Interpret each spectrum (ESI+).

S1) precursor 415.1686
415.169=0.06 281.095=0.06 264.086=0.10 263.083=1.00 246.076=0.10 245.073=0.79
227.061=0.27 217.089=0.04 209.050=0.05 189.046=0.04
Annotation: Ranked ion formulas (unconfirmed): C22H27N2O4S+ 0.46. Elutes at 3.5 min.

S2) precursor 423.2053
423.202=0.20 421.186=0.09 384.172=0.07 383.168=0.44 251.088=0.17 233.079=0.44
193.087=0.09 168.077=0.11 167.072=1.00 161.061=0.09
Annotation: Tentatively 5,5'-Dimethoxysecoisolariciresinol, COc1cc(CC(CO)C(CO)Cc2cc(OC)c(O)c(OC)c2)cc(OC)c1O (C22H30O8, [M+H]+). This scan alone may not settle the call. Elutes at 3.5 min.
Annotated peaks: 161.061 C10H9O2+ | 167.072 C9H11O3+ | 193.087 C11H13O3+ | 233.079 C13H13O4+ loss of C9H18O4 | 383.168 C19H27O8+ loss of C3H4 | 423.202 C22H31O8+ precursor
Ranked candidates for C22H30O8 [M+H]+: 5,5'-Dimethoxysecoisolariciresinol, COc1cc(CC(CO)C(CO)Cc2cc(OC)c(O)c(OC)c2)cc(OC)c1O 51% | COc1cc(CC(O)C(O)CC(O)CCc2cc(OC)c(O)c(OC)c2)ccc1O 3% | not listed 46%

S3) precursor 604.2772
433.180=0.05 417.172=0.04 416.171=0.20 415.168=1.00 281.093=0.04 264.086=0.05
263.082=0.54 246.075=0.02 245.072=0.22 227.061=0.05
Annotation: Ion C30H39N5NaO7+, likely [M+Na]+ of C30H39N5O7; structure open. This ion alone may not settle the call. Elutes at 3.6 min.

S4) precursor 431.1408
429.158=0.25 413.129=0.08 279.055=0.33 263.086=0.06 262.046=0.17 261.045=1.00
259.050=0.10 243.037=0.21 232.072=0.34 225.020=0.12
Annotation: Probably not a sample metabolite as such: iron adduct ion, FeC18H31O8+. Elutes at 3.6 min.

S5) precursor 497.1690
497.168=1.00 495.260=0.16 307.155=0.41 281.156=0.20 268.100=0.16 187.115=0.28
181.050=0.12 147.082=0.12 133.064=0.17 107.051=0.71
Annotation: Tentative composition C23H29O12+. This scan alone may not settle the call. Elutes at 3.6 min.
Annotated peaks: 107.051 C7H7O+ | 133.064 C9H9O+ | 147.082 C10H11O+ | 181.050 C9H9O4+ | 281.156 C19H21O2+ | 307.155 C17H23O5+ loss of C6H6O7 | 497.168 C23H29O12+ precursor

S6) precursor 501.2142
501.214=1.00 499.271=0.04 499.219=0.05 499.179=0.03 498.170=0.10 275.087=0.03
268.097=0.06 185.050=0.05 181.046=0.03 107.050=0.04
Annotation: Tentative composition C25H34NaO9+. This scan alone may not settle the call. Elutes at 3.6 min.

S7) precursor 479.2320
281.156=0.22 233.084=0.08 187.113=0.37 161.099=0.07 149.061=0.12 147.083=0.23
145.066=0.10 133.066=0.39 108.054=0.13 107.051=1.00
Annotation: Tentatively OCC1OC(OC(CCc2ccc(O)cc2)CC(O)CCc2ccc(O)cc2)C(O)C(O)C1O or a related isomer (C25H34O9, [M+H]+). Elutes at 3.6 min.
Annotated peaks: 107.051 C7H7O+ | 133.066 C9H9O+ | 145.066 C10H9O+ | 149.061 C9H9O2+ | 187.113 C13H15O+ | 233.084 C13H13O4+ | 281.156 C19H21O2+ loss of C6H14O7
Ranked candidates for C25H34O9 [M+H]+: OCC1OC(OC(CCc2ccc(O)cc2)CC(O)CCc2ccc(O)cc2)C(O)C(O)C1O 58% | OCC1OC(OC(CCCCc2ccc(O)c(O)c2)CCc2ccc(O)cc2)C(O)C(O)C1O 5% | not listed 37%

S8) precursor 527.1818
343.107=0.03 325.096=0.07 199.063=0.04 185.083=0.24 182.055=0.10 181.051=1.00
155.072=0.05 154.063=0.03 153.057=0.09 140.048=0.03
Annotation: Tentatively COc1cc(C(=O)OCC2OC(Oc3cc(OC)c(OC)c(OC)c3)C(O)C(O)C2O)cc(OC)c1O or a related isomer (C24H30O13, [M+H]+). Likely class: Tannins. Elutes at 3.7 min.
Annotated peaks: 153.057 C8H9O3+ | 155.072 C8H11O3+ | 181.051 C9H9O4+ | 185.083 C9H13O4+
Ranked candidates for C24H30O13 [M+H]+: COc1cc(C(=O)OCC2OC(Oc3cc(OC)c(OC)c(OC)c3)C(O)C(O)C2O)cc(OC)c1O 12% | COc1cc(OC)c(OC2OC(COC(=O)c3cc(OC)c(O)c(OC)c3)C(O)C(O)C2O)c(OC)c1 (in silico) 4% | not listed 84%

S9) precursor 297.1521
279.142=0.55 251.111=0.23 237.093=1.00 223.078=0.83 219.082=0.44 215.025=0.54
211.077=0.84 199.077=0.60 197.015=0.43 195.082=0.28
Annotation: Ion C19H21O3+, likely [M+H]+ of C19H20O3; structure open. Elutes at 3.8 min.
Annotated peaks: 195.082 C14H11O+ loss of C5H10O2 | 199.077 C13H11O2+ loss of C6H10O | 211.077 C14H11O2+ loss of C5H10O | 219.082 C16H11O+ loss of C3H10O2 | 223.078 C15H11O2+ loss of C4H10O | 237.093 C16H13O2+ loss of C3H8O

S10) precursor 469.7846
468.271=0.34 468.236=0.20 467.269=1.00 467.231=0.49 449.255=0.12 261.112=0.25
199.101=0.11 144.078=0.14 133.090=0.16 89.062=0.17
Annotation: Small ions: 89.062 C4H9O2+. Possible markers: 89.062 (polyethylene glycol unit). Elutes at 3.8 min.

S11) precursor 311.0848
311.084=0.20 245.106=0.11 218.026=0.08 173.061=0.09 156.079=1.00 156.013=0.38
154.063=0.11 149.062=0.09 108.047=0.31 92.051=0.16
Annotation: Tentatively Sulfadimethoxine, COc1cc(NS(=O)(=O)c2ccc(N)cc2)nc(OC)n1 or a related isomer (C12H14N4O4S, [M+H]+). This scan alone may not settle the call. Elutes at 3.9 min.
Annotated peaks: 156.013 C6H6NO2S+ loss of C6H9N3O2 | 245.106 C12H13N4O2+ loss of H2O2S | 311.084 C12H15N4O4S+ precursor
Ranked candidates for C12H14N4O4S [M+H]+: Sulfadimethoxine, COc1cc(NS(=O)(=O)c2ccc(N)cc2)nc(OC)n1 20% | Sulfadoxine, COc1ncnc(NS(=O)(=O)c2ccc(N)cc2)c1OC 6% | not listed 74%

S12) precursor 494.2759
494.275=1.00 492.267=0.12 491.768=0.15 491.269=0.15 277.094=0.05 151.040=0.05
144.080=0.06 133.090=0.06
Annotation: Tentative composition C24H41NNaO8+. This ion alone may not settle the call. Elutes at 3.9 min.

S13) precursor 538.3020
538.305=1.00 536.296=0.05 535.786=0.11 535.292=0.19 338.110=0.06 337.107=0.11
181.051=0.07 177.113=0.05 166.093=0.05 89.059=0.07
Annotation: Tentative composition C26H45NNaO9+. This ion alone may not settle the call. Elutes at 4.0 min.

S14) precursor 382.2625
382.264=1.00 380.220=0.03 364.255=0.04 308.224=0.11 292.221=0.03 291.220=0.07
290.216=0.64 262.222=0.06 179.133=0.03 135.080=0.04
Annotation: Tentative composition C21H36NO5+. This scan alone may not settle the call. Elutes at 4.1 min.

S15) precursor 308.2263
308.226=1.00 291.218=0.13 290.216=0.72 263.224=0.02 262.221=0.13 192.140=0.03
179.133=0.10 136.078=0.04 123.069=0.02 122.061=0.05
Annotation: Ion C18H30NO3+, likely [M+H]+ of C18H29NO3; structure open. Elutes at 4.2 min.

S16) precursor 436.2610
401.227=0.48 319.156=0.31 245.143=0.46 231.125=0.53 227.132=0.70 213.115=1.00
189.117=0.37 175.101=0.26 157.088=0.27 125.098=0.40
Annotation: Losses from the precursor: H2O + NH3 to 401.227. Small ions: 125.098 C8H13O+. Ranked ion formulas (unconfirmed): C26H34N3O3+ 0.31. Elutes at 4.6 min.

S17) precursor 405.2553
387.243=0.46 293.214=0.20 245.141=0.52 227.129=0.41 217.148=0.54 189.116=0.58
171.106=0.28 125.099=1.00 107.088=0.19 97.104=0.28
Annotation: Losses from the precursor: H2O to 387.243. Elutes at 4.7 min.

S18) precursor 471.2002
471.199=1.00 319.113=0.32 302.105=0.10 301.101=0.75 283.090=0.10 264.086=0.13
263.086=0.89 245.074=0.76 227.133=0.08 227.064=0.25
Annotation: Tentative composition C24H32NaO8+. This scan alone may not settle the call. Much of the strong signal is not assigned to this ion. Elutes at 4.8 min.

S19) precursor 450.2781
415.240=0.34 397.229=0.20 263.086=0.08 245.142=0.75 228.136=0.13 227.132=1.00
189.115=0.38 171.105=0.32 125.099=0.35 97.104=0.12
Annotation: Losses from the precursor: H2O + NH3 to 415.240. Elutes at 4.9 min.

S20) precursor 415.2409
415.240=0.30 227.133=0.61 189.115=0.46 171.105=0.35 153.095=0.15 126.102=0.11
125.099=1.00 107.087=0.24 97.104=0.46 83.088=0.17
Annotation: Small ions: 107.087 C8H11+. Elutes at 4.9 min.

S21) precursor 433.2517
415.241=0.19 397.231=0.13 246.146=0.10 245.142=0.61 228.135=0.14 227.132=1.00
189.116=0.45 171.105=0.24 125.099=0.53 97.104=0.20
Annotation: Losses from the precursor: H2O to 415.241, 2 H2O to 397.231. Elutes at 4.9 min.

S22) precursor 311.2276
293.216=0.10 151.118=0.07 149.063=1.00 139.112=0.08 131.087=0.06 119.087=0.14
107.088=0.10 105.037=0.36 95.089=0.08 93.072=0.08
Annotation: Small ions: 107.088 C8H11+, 93.072 C7H9+. Elutes at 4.9 min.

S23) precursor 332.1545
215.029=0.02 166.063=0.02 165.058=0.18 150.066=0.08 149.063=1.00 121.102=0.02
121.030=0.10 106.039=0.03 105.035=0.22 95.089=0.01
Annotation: Composition C18H22NO5+; not identified further. Much of the strong signal is not assigned to this ion. Elutes at 5.2 min.

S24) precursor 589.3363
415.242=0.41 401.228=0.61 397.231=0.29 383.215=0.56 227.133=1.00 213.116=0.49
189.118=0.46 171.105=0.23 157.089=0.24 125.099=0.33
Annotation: Not annotated. Elutes at 5.6 min.

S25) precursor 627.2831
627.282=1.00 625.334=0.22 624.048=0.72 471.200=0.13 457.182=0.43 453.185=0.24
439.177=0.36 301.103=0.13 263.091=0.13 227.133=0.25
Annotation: Tentative composition C29H48KO12+. This ion alone may not settle the call. Elutes at 5.6 min.
Annotated peaks: 453.185 C21H34KO8+ loss of C8H14O4 | 457.182 C20H34KO9+ loss of C9H14O3 | 627.282 C29H48KO12+ precursor

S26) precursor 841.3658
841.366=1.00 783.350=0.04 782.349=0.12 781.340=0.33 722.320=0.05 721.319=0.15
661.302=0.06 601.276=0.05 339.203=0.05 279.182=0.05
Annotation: Losses from the precursor: C2H4O2 to 781.340, C6H12O6 to 661.302. Elutes at 5.7 min.

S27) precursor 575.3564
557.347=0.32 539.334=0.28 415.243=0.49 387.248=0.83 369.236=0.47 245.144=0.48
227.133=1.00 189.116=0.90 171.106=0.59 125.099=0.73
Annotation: Losses from the precursor: H2O to 557.347, 2 H2O to 539.334. Ranked ion formulas (unconfirmed): C28H51N2O10+ 0.12. Elutes at 5.7 min.

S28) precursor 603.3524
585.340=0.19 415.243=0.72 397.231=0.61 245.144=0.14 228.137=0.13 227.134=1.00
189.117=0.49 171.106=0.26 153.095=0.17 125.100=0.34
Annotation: Losses from the precursor: H2O to 585.340. Elutes at 5.8 min.

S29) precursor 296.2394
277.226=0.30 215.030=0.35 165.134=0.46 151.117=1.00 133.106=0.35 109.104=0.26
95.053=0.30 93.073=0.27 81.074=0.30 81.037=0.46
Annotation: Unknown. Elutes at 6.8 min.

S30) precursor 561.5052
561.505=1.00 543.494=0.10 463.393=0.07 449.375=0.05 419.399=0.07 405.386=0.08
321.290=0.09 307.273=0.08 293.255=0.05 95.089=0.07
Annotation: Losses from the precursor: H2O to 543.494. Ranked ion formulas (unconfirmed): C35H65N2O3+ 0.50. If right, neutral C35H64N2O3, [M+H]+. If C35H65N2O3+: fragments: 543.494 C35H63N2O2+, 463.393 C28H51N2O3+, 449.375 C27H49N2O3+, 419.399 C27H51N2O+, 405.386 C26H49N2O+, 321.290 C20H37N2O+, 307.273 C19H35N2O+. Elutes at 6.8 min.

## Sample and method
Sample origin: Homo sapiens
Mass spectrometer: maXis
Preparation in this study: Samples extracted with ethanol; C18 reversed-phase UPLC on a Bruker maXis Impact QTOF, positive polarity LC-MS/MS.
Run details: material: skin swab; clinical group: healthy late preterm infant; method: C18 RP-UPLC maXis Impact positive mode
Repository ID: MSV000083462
